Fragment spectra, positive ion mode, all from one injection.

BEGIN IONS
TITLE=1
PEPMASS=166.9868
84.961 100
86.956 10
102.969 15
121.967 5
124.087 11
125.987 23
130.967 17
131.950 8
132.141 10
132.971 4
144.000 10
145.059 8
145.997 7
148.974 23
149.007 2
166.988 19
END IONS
Reads as inorganic or metal-containing ion. (p = 0.80). Retention time: 1.6 min.

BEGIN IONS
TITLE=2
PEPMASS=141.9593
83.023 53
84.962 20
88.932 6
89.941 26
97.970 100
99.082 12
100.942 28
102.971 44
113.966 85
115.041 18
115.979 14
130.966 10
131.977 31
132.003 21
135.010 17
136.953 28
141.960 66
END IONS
Reads as inorganic or metal-containing ion. A better scan would help confirm this. (p = 0.78). Retention time: 1.7 min.

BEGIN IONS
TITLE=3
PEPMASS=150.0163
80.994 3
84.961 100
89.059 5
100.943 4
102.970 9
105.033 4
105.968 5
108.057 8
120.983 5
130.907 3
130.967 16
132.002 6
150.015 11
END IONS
Reads as inorganic or metal-containing ion. (p = 0.80). Retention time: 1.7 min.

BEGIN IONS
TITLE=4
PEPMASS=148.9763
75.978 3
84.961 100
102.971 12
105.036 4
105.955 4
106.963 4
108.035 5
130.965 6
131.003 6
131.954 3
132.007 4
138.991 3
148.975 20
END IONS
Reads as iron adduct ion (FeC2H7NO3+). (p = 0.96). Retention time: 1.7 min.

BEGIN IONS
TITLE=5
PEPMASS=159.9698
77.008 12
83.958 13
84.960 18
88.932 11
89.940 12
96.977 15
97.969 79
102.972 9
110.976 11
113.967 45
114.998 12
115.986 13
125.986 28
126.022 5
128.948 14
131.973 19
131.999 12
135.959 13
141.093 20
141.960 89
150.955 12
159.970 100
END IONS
Reads as inorganic or metal-containing ion. (p = 0.65). Retention time: 2.1 min.

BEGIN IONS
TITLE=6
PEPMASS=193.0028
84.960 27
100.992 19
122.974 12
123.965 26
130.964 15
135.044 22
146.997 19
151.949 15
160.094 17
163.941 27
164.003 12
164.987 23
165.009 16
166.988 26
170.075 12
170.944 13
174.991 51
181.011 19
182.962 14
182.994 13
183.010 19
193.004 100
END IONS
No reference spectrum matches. No formula scored well. Precursor loses CO to 165.009. Retention time: 1.6 min.

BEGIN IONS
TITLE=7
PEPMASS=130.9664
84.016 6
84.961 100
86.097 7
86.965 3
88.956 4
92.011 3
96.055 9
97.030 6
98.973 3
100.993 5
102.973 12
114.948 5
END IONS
Reads as inorganic or metal-containing ion. A better scan would help confirm this. (p = 0.78). Retention time: 2.1 min.

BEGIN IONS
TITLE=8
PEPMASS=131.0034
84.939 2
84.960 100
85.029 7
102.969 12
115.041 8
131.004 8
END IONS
Reads as inorganic or metal-containing ion. A better scan would help confirm this. (p = 0.76). Retention time: 1.8 min.

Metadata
Organism: Mus musculus
Acquired on: maXis 4G
Preparation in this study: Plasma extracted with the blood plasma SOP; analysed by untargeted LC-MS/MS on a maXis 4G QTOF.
Group: specific-pathogen-free mouse
Study: Nobel twin study blood plasma
Keywords: blood, serum, twins, NAFLD, Cirrhosis
MassIVE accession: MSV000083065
